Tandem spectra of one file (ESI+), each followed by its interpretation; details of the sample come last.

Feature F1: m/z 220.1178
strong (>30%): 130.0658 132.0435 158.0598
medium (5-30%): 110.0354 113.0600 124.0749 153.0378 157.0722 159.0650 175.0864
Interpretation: Composition C9H18NO5+; not identified further. A better scan would help confirm this. Retention time: 0.5 min.

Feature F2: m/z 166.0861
strong (>30%): 103.0549 [C8H7+ (loss of CH5NO2)] 120.0810 [C8H10N+ (loss of CH2O2)]
medium (5-30%): 91.0555 104.0585 121.0842
weak (<5%): 77.0401 93.0708 [C7H9+ (loss of C2H3NO2)] 102.0472 118.0655 119.0726
Interpretation: [M+H]+ of C9H11NO2; best candidate, uncertain: Phenylalanine, NC(Cc1ccccc1)C(=O)O. (p = 0.67). Retention time: 0.4 min.
Candidates for C9H11NO2 [M+H]+, with the chance of each: Phenylalanine, NC(Cc1ccccc1)C(=O)O, p=67% | other, p=33%

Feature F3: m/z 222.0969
strong (>30%): 96.0459 138.0553 [C7H8NO2+ (loss of CH8O4)] 144.0656 [C6H10NO3+ (loss of C2H6O3)]
medium (5-30%): 84.0464 97.0302 98.0616 109.0319 126.0544 [C6H8NO2+ (loss of C2H8O4)] 140.0704 [C7H10NO2+ (loss of CH6O4)] 158.0829
Interpretation: Tentatively N-acetylglucosamine, CC(=O)NC1C(O)OC(CO)C(O)C1O or a related isomer (C8H15NO6, [M+H]+). Class: Organooxygen compounds. (p = 0.58). Retention time: 0.3 min.
Candidates for C8H15NO6 [M+H]+, with the chance of each: N-acetylglucosamine, CC(=O)NC1C(O)OC(CO)C(O)C1O, p=38% | N-Acetyl-D-Mannosamine, CC(=O)NC(C=O)C(O)C(O)C(O)CO, p=10% | C=C(O)NC1C(O)OC(CO)C(O)C1O, p=4% | CC(=O)NC1C(O)C(O)OC(CO)C1O, p=3% | other, p=45%

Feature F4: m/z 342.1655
strong (>30%): 116.0712 [C5H10NO2+] 199.1083 [C9H15N2O3+] 227.1019 [C10H15N2O4+]
medium (5-30%): 102.0549 [C4H8NO2+] 120.0787 128.0704 [C6H10NO2+] 136.0776 181.0978 [C9H13N2O2+] 226.1199 [C10H16N3O3+] 342.1705 [C15H24N3O6+ precursor]
Interpretation: Ion C15H24N3O6+, likely [M+H]+ of C15H23N3O6; structure open. (p = 0.72). Retention time: 0.4 min.
Candidates for C15H23N3O6 [M+H]+, with the chance of each: Pro-Glu-Pro, O=C(O)CCC(NC(=O)C1CCCN1)C(=O)N1CCCC1C(=O)O, p=8% | CC(NC(=O)C1CCCN1CC(=O)O)C(=O)N1CCCC1C(=O)O, p=6% | other, p=86%

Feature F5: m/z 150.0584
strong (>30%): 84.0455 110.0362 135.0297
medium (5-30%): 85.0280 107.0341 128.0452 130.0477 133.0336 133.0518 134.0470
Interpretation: Composition C5H12NO2S+; not identified further. A better scan would help confirm this. Some main peaks are unassigned, so the spectrum may be mixed. Retention time: 0.3 min.

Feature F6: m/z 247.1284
strong (>30%): 84.0453 [C4H6NO+] 184.0962 [C9H14NO3+ (loss of CH5NO2)]
medium (5-30%): 126.0548 [C6H8NO2+] 130.0497 [C5H8NO3+] 138.0536 138.0904 156.1022 [C8H14NO2+ (loss of C2H5NO3)] 185.0984 200.1266 230.1009
Interpretation: Ion C10H19N2O5+, likely [M+H]+ of C10H18N2O5; structure open. A better scan would help confirm this. (p = 0.80). Retention time: 0.4 min.
Candidates for C10H18N2O5 [M+H]+, with the chance of each: gamma-glutamylvaline, CC(C)C(NC(=O)CCC(N)C(=O)O)C(=O)O, p=33% | 2-amino-5-[[(1S)-1-carboxybutyl]amino]-5-oxopentanoic acid, CCCC(NC(=O)CCC(N)C(=O)O)C(=O)O, p=7% | other, p=60%

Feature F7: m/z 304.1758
strong (>30%): 217.1336 [C13H17N2O+ (loss of C2H5N3O)] 245.1284 [C14H17N2O2+ (loss of CH5N3)]
medium (5-30%): 98.0605 [C5H8NO+] 120.0807 [C8H10N+] 175.0871 [C10H11N2O+] 200.1059 [C11H12N4+•] 246.1301 304.1768 [C15H22N5O2+ precursor]
weak (<5%): 218.1335 244.1447 [C14H18N3O+ (loss of CH4N2O)]
Interpretation: Tentatively N=C(N)NCCCC1NC(=O)C(Cc2ccccc2)NC1=O or a related isomer (C15H21N5O2, [M+H]+). A better scan would help confirm this. (p = 0.55). Retention time: 0.7 min.
Candidates for C15H21N5O2 [M+H]+, with the chance of each: N=C(N)NCCCC1NC(=O)C(Cc2ccccc2)NC1=O, p=55% | other, p=45%

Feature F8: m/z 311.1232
strong (>30%): 119.0492 [C8H7O+] 123.0451 [C7H7O2+] 132.0817 [C9H10N+] 136.0750 [C8H10NO+] 165.0562 202.0862 [C12H12NO2+]
medium (5-30%): 91.0555 105.0714 147.0448 [C9H7O2+] 248.0880
Interpretation: [M+H]+ of C14H18N2O6; probably Glutamyltyrosine, NC(CCC(=O)NC(Cc1ccc(O)cc1)C(=O)O)C(=O)O or a near isomer. (p = 0.76). Retention time: 0.6 min.
Candidates for C14H18N2O6 [M+H]+, with the chance of each: Glutamyltyrosine, NC(CCC(=O)NC(Cc1ccc(O)cc1)C(=O)O)C(=O)O, p=47% | alpha-Glutamyl-Tyrosine, NC(CCC(=O)O)C(=O)NC(Cc1ccc(O)cc1)C(=O)O, p=9% | tyrosylglutamic acid, NC(Cc1ccc(O)cc1)C(=O)NC(CCC(=O)O)C(=O)O, p=8% | other, p=36%

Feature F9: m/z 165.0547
strong (>30%): 91.0553 [C7H7+ (loss of C2H2O3)] 95.0511 119.0502 [C8H7O+ (loss of CH2O2)] 123.0440 [C7H7O2+ (loss of C2H2O)]
medium (5-30%): 77.0415 94.0410 [C6H6O+•] 96.0518 103.0575 120.0551 149.0449
Interpretation: Composition C9H9O3+; not identified further. A better scan would help confirm this. (p = 0.98). Retention time: 0.3 min.

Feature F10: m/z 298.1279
strong (>30%): 120.0812 [C8H10N+] 132.0811 [C9H10N+] 234.1117
medium (5-30%): 130.0653 [C9H8N+] 131.0580 144.0809 [C10H10N+] 156.0805 [C11H10N+] 216.1009 235.1155 262.1071 [C14H16NO4+ (loss of 2 H2O)]
Interpretation: Ion C14H20NO6+, likely [M+H]+ of C14H19NO6; structure open. (p = 0.99). Retention time: 0.5 min.
Candidates for C14H19NO6 [M+H]+, with the chance of each: O=C(O)C(Cc1ccccc1)NCC1(O)OCC(O)C1O, p=28% | O=CC(NC(Cc1ccccc1)C(=O)O)C(O)C(O)CO (in silico), p=5% | O=C(O)C(Cc1ccccc1)N=CC(O)C(O)C(O)CO (in silico), p=3% | other, p=64%

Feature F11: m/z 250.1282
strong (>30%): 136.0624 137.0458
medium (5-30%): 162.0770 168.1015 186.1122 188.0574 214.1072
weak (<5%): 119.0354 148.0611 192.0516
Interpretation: Composition C10H20NO6+; not identified further. A better scan would help confirm this. Retention time: 0.3 min.

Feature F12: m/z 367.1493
strong (>30%): 144.0819 [C10H10N+] 146.0606 [C9H8NO+] 156.0804 [C11H10N+] 188.0694 229.0984 [C13H13N2O2+]
medium (5-30%): 118.0622 130.0656 [C9H8N+] 189.0745 258.1082 332.1108
Interpretation: [M+H]+ of C17H22N2O7; best candidate, uncertain: 1-beta-D-Glucopyranosyl-L-tryptophan, NC(Cc1cn(C2OC(CO)C(O)C(O)C2O)c2ccccc12)C(=O)O. (p = 0.68). Retention time: 0.7 min.
Candidates for C17H22N2O7 [M+H]+, with the chance of each: 1-beta-D-Glucopyranosyl-L-tryptophan, NC(Cc1cn(C2OC(CO)C(O)C(O)C2O)c2ccccc12)C(=O)O, p=68% | Tryptophan 2-C-mannoside, NC(Cc1c(C2OC(CO)C(O)C(O)C2O)[nH]c2ccccc12)C(=O)O, p=9% | other, p=23%

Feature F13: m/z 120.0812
strong (>30%): 91.0558 103.0550 [C8H7+ (loss of NH3)]
medium (5-30%): 77.0406 92.0586 93.0699 [C7H9+ (loss of HCN)] 102.0464 [C8H6+•] 104.0570 118.0664 120.0809 [C8H10N+ precursor]
weak (<5%): 117.0560
Interpretation: Best ion formula, uncertain: C8H10N+. A better scan would help confirm this. (p = 0.89). Retention time: 0.5 min.

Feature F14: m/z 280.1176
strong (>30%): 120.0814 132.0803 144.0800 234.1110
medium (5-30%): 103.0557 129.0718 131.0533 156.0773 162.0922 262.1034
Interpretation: Composition C14H18NO5+; not identified further. A better scan would help confirm this. Retention time: 0.5 min.

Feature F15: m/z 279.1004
strong (>30%): 84.0467 104.0540 [C4H10NS+] 133.0314 [C5H9O2S+ (piece *C(CCSC)C(=O)O)] 168.0648 [C8H10NO3+]
medium (5-30%): 102.0551 [C4H8NO2+ (piece *CCC(N)C(=O)O)] 120.0800 [C8H10N+] 122.0605 [C7H8NO+] 140.0339 [C6H6NO3+] 150.0588 [C5H12NO2S+ (piece *NC(CCSC)C(=O)O)] 216.0675
Interpretation: [M+H]+ of C10H18N2O5S, probably gamma-Glutamylmethionine, CSCCC(NC(=O)CCC(N)C(=O)O)C(=O)O. Class: Carboxylic acids and derivatives. (p = 0.75). Retention time: 0.5 min.
Candidates for C10H18N2O5S [M+H]+, with the chance of each: gamma-Glutamylmethionine, CSCCC(NC(=O)CCC(N)C(=O)O)C(=O)O, p=75% | other, p=25%

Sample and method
Species: Mus musculus
Acquired on: impact
This injection: method: C18 RP-UHPLC, Bruker Maxis Impact, positive ESI; extract: methanol-water (1:1); material: caecum tissue; health: healthy
Project: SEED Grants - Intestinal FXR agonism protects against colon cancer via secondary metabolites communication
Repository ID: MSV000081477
